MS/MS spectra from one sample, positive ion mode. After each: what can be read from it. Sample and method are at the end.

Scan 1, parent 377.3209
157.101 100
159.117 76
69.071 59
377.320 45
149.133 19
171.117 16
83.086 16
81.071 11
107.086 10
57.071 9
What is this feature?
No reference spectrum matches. No formula scored well. Low-mass fragments fit 171.117 C13H15+, 159.117 C12H15+, 157.101 C12H13+, 149.133 C11H17+, 107.086 C8H11+, 83.086 C6H11+, 81.071 C6H9+, 69.071 C5H9+. Eluted at 441 s.

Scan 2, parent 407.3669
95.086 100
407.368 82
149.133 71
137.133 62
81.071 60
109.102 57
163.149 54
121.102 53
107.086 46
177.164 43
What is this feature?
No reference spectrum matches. No formula scored well. Low-mass fragments fit 163.149 C12H19+, 149.133 C11H17+, 137.133 C10H17+, 121.102 C9H13+, 109.102 C8H13+, 107.086 C8H11+, 95.086 C7H11+, 81.071 C6H9+. Eluted at 442 s.

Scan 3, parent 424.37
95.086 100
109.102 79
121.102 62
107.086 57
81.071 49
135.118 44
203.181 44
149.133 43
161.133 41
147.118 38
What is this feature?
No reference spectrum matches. No formula scored well. Low-mass fragments fit 161.133 C12H17+. Eluted at 445 s.

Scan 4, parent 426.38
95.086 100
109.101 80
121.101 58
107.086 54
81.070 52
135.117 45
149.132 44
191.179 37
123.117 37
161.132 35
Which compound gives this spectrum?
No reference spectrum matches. No formula scored well. Low-mass fragments fit 161.132 C12H17+, 149.132 C11H17+, 135.117 C10H15+, 123.117 C9H15+, 121.101 C9H13+, 109.101 C8H13+, 107.086 C8H11+, 95.086 C7H11+, 81.070 C6H9+. Eluted at 445 s.

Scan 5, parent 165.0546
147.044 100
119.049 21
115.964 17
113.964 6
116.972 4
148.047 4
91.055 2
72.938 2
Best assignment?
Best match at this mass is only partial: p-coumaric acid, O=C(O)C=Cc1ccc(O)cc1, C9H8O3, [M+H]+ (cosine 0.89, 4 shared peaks). No formula scored well. Eluted at 446 s.

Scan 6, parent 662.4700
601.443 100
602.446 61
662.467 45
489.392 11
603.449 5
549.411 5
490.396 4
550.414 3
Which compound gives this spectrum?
Likely formula C37H66O8 ([M+Na]+, ion C37H66NaO8+). What was isolated is the M+1 isotope of that ion. Eluted at 447 s.

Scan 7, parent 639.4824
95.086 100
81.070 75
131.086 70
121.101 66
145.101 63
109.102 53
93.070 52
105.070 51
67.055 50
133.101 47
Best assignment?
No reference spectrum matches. No formula scored well. Low-mass fragments fit 145.101 C11H13+, 133.101 C10H13+, 131.086 C10H11+, 121.101 C9H13+, 109.102 C8H13+, 105.070 C8H9+, 95.086 C7H11+, 93.070 C7H9+, 81.070 C6H9+, 67.055 C5H7+. Eluted at 449 s.

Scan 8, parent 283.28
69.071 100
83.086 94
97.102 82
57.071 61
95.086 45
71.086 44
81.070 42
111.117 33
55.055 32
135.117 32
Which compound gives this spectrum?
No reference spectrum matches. No formula scored well. Low-mass fragments fit 83.086 C6H11+, 81.070 C6H9+, 71.086 C5H11+, 69.071 C5H9+. Eluted at 449 s.

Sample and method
Organism: Euphorbiaceae
Acquired on: Q-Exactive Plus
Preparation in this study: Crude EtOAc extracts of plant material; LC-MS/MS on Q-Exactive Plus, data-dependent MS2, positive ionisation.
Material: plant crude extract
Method: Q-Exactive Plus, ddMS2, positive mode
Extract: ethyl acetate
Setting: New Caledonia
Data set: New Caledonian Euphorbiaceae part2
